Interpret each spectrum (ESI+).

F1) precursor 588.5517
#1 x=107.0862 rel_int=479
#2 x=119.0929 rel_int=635
#3 x=125.0978 rel_int=546
#4 x=145.1037 rel_int=552
#5 x=154.1345 rel_int=507
#6 x=193.0853 rel_int=518
#7 x=193.1182 rel_int=568
#8 x=209.1552 rel_int=602
#9 x=247.1156 rel_int=518
#10 x=275.1616 rel_int=1794
#11 x=283.2623 rel_int=9999 ann=C18H35O2+
#12 x=284.2598 rel_int=1622
#13 x=301.1761 rel_int=1288
#14 x=303.1861 rel_int=1533
#15 x=309.2762 rel_int=563
#16 x=329.2185 rel_int=568
#17 x=331.2166 rel_int=485
#18 x=368.3375 rel_int=635
#19 x=382.3664 rel_int=563
#20 x=395.3672 rel_int=797
#21 x=569.4297 rel_int=558
#22 x=586.4371 rel_int=663
Annotation: C35H74NO5+; most likely C35H70O5 as [M+NH4]+. No structure assigned. A better scan would help confirm this. Retention time: 11.5 min.
Structure candidates for C35H70O5 [M+NH4]+, most likely first: 2-[2-(2-tridecoxyethoxy)ethoxy]ethyl hexadecanoate, CCCCCCCCCCCCCCCC(=O)OCCOCCOCCOCCCCCCCCCCCCC (37%); other (63%)

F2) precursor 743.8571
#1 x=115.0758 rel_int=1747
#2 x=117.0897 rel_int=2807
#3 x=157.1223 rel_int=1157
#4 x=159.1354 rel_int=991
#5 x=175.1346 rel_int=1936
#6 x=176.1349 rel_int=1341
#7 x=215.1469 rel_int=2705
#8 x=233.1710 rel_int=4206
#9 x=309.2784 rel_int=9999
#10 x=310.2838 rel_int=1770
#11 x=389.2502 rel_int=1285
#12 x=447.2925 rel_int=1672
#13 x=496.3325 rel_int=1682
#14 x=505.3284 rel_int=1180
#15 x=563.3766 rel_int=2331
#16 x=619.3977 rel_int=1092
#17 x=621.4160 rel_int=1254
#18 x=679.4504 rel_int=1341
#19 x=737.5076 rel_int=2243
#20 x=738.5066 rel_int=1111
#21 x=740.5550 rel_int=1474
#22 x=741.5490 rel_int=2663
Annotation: By mass alone: 157.1223 C9H17O2+, 115.0758 C6H11O2+. No confident formula. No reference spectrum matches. Retention time: 11.4 min.

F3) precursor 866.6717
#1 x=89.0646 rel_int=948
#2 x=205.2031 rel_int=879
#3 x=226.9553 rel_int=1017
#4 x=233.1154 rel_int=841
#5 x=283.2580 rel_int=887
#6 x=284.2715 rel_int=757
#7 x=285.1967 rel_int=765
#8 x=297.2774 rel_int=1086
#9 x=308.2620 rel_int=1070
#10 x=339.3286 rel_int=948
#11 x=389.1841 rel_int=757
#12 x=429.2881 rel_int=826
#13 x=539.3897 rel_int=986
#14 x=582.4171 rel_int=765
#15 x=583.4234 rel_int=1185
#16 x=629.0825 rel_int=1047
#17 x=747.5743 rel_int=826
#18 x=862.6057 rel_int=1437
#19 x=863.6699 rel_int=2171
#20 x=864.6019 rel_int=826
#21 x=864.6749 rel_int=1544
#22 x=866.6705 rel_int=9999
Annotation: Best ion formula, uncertain: C48H93NNaO10+. This ion alone may not settle the call. Retention time: 11.4 min.

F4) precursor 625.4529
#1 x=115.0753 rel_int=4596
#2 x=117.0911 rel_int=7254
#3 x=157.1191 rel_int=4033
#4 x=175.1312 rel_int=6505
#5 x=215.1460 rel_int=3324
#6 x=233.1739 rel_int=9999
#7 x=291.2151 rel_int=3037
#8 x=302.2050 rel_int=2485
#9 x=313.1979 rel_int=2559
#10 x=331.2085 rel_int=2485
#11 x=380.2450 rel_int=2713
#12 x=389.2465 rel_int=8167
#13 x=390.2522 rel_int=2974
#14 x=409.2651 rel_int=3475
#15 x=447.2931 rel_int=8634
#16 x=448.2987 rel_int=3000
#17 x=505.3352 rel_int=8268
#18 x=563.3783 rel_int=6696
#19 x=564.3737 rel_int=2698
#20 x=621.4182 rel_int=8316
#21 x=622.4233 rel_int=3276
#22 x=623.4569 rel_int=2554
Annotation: By mass alone: 117.0911 C6H13O2+, 115.0753 C6H11O2+. No confident formula. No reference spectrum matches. Retention time: 11.3 min.

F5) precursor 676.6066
#1 x=283.2625 rel_int=9999 ann=C18H35O2+
#2 x=284.2669 rel_int=1097
#3 x=307.2621 rel_int=511 ann=C20H35O2+
#4 x=337.1017 rel_int=712
#5 x=365.1341 rel_int=2976
#6 x=391.2424 rel_int=450
Annotation: Likely CCCCCCCCCCCCCCCC(=O)OCCOCCOCCOCCOCCOCCCCCCCCCCCCC or a close isomer (C39H78O7, [M+NH4]+). Retention time: 11.4 min.
Structure candidates for C39H78O7 [M+NH4]+, most likely first: CCCCCCCCCCCCCCCC(=O)OCCOCCOCCOCCOCCOCCCCCCCCCCCCC (72%); other (28%)

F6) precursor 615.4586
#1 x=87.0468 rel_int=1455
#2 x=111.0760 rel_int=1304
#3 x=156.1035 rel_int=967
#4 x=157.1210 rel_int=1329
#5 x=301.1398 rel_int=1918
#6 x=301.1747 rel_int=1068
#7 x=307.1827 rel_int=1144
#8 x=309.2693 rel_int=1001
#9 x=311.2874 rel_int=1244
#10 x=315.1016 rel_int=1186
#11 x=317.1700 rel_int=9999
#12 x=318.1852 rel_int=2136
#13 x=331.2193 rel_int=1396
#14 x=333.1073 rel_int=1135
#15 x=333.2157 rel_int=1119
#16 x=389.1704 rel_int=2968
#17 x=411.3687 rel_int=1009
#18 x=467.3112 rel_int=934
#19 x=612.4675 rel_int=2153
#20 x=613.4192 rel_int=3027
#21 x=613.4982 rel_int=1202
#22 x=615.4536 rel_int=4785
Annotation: Best ion formula, uncertain: C36H64NaO6+. A better scan would help confirm this. Retention time: 11.3 min.

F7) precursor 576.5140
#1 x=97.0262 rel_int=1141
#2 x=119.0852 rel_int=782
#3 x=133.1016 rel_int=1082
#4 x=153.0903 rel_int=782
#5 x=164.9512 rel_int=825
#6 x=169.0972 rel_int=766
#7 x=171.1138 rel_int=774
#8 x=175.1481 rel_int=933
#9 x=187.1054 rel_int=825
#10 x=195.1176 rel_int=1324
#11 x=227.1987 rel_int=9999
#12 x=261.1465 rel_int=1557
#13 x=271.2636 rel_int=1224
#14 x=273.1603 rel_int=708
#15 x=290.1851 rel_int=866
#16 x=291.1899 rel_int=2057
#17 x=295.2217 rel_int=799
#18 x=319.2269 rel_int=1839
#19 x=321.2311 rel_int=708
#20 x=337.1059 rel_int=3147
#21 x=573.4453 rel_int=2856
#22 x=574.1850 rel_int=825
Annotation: By mass alone: 133.1016 C10H13+, 119.0852 C9H11+. No confident formula. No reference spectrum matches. Retention time: 11.4 min.

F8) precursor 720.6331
#1 x=283.2615 rel_int=9999 ann=C18H35O2+
#2 x=284.2643 rel_int=2171
#3 x=307.2624 rel_int=2209 ann=C20H35O2+
#4 x=308.2645 rel_int=557
#5 x=720.6289 rel_int=590 ann=C41H86NO8+ (precursor)
Annotation: [M+NH4]+ of C41H82O8; a weak lead is CCCCCCCCCCCCCCCC(=O)OCCOCCOCCOCCOCCOCCOCCCCCCCCCCCCC or something close to it. Retention time: 11.2 min.
Structure candidates for C41H82O8 [M+NH4]+, most likely first: CCCCCCCCCCCCCCCC(=O)OCCOCCOCCOCCOCCOCCOCCCCCCCCCCCCC (62%); other (38%)

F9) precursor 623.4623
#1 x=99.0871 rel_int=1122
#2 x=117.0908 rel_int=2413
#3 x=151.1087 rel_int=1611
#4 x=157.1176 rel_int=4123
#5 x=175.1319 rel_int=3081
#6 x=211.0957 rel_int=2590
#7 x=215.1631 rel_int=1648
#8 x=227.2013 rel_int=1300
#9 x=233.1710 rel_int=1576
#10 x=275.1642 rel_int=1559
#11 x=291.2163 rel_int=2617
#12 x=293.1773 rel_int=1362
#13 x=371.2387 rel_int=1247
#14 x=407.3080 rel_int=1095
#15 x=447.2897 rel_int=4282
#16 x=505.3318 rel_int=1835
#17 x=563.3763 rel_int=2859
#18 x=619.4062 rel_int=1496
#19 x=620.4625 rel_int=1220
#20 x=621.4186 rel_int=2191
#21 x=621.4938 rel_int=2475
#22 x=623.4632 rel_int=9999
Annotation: Best ion formula, uncertain: C38H64NaO5+. This ion alone may not settle the call. Retention time: 11.2 min.

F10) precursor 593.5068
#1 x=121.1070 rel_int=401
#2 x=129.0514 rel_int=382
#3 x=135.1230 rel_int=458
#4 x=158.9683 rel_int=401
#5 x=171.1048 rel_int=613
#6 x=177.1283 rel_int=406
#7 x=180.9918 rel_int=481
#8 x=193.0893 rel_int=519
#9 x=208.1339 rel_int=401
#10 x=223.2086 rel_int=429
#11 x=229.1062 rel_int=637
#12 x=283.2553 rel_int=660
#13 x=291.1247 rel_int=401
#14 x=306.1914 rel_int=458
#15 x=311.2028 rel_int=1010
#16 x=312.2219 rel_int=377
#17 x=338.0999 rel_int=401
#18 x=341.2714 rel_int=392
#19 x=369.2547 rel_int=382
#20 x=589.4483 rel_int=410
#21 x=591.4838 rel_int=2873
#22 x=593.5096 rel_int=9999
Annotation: Best ion formula, uncertain: C35H70NaO5+. This ion alone may not settle the call. Retention time: 11.4 min.

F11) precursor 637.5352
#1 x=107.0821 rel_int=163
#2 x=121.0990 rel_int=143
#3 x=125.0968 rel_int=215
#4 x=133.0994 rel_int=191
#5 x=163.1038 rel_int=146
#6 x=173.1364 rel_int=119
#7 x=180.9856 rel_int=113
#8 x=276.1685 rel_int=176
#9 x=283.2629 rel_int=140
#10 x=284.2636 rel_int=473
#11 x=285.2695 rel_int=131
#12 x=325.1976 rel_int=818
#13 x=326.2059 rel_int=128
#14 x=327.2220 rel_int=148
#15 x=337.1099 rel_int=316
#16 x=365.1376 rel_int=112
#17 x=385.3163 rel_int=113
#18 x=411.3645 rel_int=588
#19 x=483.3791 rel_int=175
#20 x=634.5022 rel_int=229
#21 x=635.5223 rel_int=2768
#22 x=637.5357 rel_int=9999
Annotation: Best ion formula, uncertain: C39H73O6+. A better scan would help confirm this. Retention time: 11.3 min.

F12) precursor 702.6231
#1 x=309.2783 rel_int=9999 ann=C20H37O2+
#2 x=310.2810 rel_int=2007
#3 x=311.2920 rel_int=1237 ann=C20H39O2+
#4 x=365.1366 rel_int=1020
Annotation: Best ion formula, uncertain: C41H84NO7+. Retention time: 11.6 min.

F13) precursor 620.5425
#1 x=227.1999 rel_int=9999 ann=C14H27O2+
#2 x=228.2032 rel_int=1538
#3 x=307.1862 rel_int=1600
#4 x=319.1877 rel_int=517
#5 x=447.2914 rel_int=402
Annotation: [M+NH4]+ of C35H70O7; a weak lead is CCCCCCCCCCCCCOCCOCCOCCOCCOCCOC(=O)CCCCCCCCCCC or something close to it. Retention time: 11.5 min.
Structure candidates for C35H70O7 [M+NH4]+, most likely first: CCCCCCCCCCCCCOCCOCCOCCOCCOCCOC(=O)CCCCCCCCCCC (58%); other (42%)

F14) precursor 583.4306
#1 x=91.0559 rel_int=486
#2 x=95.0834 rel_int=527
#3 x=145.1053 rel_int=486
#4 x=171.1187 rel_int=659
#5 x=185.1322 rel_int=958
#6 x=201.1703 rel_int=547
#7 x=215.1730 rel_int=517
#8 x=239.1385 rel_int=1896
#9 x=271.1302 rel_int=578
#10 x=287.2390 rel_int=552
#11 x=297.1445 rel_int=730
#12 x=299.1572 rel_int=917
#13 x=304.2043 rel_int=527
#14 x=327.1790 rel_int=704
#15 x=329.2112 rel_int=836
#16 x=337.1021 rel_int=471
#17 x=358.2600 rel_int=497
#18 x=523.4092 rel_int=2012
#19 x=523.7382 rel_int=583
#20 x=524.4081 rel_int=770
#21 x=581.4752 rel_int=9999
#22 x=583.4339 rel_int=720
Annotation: Best ion formula, uncertain: C35H60NaO5+. This ion alone may not settle the call. Some main peaks are unassigned, so the spectrum may be mixed. Retention time: 11.4 min.

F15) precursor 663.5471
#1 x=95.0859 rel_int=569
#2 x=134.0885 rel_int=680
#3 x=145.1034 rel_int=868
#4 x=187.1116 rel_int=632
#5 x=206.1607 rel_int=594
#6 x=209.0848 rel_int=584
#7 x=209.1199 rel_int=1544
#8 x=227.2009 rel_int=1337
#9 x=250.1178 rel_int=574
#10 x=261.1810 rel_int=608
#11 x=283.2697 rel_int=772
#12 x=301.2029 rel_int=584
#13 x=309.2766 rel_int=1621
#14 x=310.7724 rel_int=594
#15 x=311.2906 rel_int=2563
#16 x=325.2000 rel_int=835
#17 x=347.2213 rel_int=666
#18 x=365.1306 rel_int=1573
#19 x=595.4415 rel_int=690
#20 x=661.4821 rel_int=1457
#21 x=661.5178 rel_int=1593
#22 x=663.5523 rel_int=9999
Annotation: By mass alone: 95.0859 C7H11+. No confident formula. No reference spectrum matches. Retention time: 11.1 min.

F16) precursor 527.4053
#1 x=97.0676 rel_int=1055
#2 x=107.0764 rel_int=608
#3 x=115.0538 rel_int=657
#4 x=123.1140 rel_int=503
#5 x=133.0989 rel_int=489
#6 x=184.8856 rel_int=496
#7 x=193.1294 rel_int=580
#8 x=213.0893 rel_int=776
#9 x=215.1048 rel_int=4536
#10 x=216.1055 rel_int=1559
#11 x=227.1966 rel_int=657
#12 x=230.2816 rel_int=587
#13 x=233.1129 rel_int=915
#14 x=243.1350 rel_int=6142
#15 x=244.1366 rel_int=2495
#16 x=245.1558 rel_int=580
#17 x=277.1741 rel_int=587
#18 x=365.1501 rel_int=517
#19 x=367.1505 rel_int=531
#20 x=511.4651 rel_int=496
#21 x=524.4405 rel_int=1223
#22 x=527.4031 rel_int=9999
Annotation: Best ion formula, uncertain: C29H55N2O6+. A better scan would help confirm this. Retention time: 11.5 min.

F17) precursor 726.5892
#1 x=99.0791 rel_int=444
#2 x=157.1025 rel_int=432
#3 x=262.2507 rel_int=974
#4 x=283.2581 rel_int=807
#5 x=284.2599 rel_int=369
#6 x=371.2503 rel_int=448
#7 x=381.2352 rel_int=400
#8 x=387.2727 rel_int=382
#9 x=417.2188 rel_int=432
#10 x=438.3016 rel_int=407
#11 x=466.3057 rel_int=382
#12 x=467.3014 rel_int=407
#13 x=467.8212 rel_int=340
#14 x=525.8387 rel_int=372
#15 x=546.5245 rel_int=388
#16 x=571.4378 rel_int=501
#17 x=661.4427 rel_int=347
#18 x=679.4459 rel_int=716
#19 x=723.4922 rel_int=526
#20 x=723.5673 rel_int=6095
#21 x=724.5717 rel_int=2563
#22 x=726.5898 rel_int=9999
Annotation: The ion is C42H80NO8+. A better scan would help confirm this. Retention time: 11.1 min.

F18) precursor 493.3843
#1 x=269.1347 rel_int=3059 ann=C12H22NaO5+
#2 x=381.2608 rel_int=9999 ann=C20H38NaO5+ (C8H16 lost)
#3 x=382.2646 rel_int=1649
#4 x=493.3835 rel_int=8656 ann=C28H54NaO5+ (precursor)
Annotation: C28H54NaO5+; most likely C28H54O5 as [M+Na]+. No structure assigned. Retention time: 11.2 min.
Structure candidates for C28H54O5 [M+Na]+, most likely first: 2-ethylhexyl 6-[6-(2-ethylhexoxy)-6-oxohexoxy]hexanoate, CCCCC(CC)COC(=O)CCCCCOCCCCCC(=O)OCC(CC)CCCC (21%); CCCCC(CC)COC(=O)CC(OCC(CC)CCCC)C(=O)OCC(CC)CCCC (in silico) (3%); other (76%)

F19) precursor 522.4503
#1 x=77.0320 rel_int=1180
#2 x=93.0704 rel_int=789 ann=C7H9+
#3 x=99.0425 rel_int=1705
#4 x=105.0703 rel_int=3403 ann=C8H9+
#5 x=106.0780 rel_int=586
#6 x=107.0865 rel_int=616
#7 x=119.0863 rel_int=1247
#8 x=125.0573 rel_int=1142
#9 x=133.1009 rel_int=9999 ann=C10H13+
#10 x=134.1020 rel_int=1006
#11 x=147.0730 rel_int=608
#12 x=147.1167 rel_int=4755 ann=C11H15+
#13 x=148.1251 rel_int=691
#14 x=151.0740 rel_int=684 ann=C9H11O2+
#15 x=157.1029 rel_int=1112
#16 x=163.1143 rel_int=894
#17 x=167.0654 rel_int=638
#18 x=175.1126 rel_int=4018
#19 x=193.1227 rel_int=2066 ann=C12H17O2+
#20 x=195.1254 rel_int=676
#21 x=227.1393 rel_int=894
#22 x=409.1768 rel_int=774
Annotation: Best ion formula, uncertain: C32H60NO4+. A better scan would help confirm this. Retention time: 11.5 min.

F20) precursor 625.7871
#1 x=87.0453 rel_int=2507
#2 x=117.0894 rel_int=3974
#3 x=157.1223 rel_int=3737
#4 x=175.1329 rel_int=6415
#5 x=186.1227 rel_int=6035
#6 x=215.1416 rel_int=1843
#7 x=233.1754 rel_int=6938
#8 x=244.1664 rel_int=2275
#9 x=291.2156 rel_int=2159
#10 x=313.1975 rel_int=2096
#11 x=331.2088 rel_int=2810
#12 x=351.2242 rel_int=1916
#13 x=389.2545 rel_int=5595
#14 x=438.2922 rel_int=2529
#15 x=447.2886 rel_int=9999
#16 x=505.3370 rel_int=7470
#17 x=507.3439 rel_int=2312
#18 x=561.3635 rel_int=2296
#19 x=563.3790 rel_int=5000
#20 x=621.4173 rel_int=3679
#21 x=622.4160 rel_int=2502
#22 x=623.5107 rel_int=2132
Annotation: By mass alone: 157.1223 C9H17O2+. No confident formula. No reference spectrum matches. Retention time: 11.3 min.

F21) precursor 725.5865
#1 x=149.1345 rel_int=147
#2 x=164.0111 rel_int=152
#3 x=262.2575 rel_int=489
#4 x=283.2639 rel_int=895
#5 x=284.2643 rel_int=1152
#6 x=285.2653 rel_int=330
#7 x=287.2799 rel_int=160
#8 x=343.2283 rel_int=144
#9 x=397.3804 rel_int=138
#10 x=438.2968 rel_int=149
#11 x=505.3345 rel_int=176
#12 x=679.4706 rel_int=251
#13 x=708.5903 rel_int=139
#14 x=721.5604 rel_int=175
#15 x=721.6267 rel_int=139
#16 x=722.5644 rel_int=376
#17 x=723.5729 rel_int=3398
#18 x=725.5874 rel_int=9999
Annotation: Best ion formula, uncertain: C41H82NaO8+. This ion alone may not settle the call. Retention time: 11.2 min.

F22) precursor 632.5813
#1 x=283.2624 rel_int=9999 ann=C18H35O2+
#2 x=284.2653 rel_int=1765
#3 x=307.2611 rel_int=951 ann=C20H35O2+
#4 x=317.1710 rel_int=794
#5 x=628.7578 rel_int=537
#6 x=629.0990 rel_int=1744
#7 x=629.4263 rel_int=1087
#8 x=629.7596 rel_int=1488
#9 x=630.0967 rel_int=416
Annotation: Best ion formula, uncertain: C37H78NO6+. Retention time: 11.4 min.
Structure candidates for C37H74O6 [M+NH4]+, most likely first: CCCCCCCCCCCCCCCC(=O)OCCOCCOCCOCCOCCCCCCCCCCCCC (49%); other (51%)

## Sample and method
Species: Homo sapiens
MS platform: maXis
Study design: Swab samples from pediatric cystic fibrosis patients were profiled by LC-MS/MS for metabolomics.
Method: maXis LC-MS/MS
Clinical group: pediatric cystic fibrosis
Project: Pediatric CF samples
Repository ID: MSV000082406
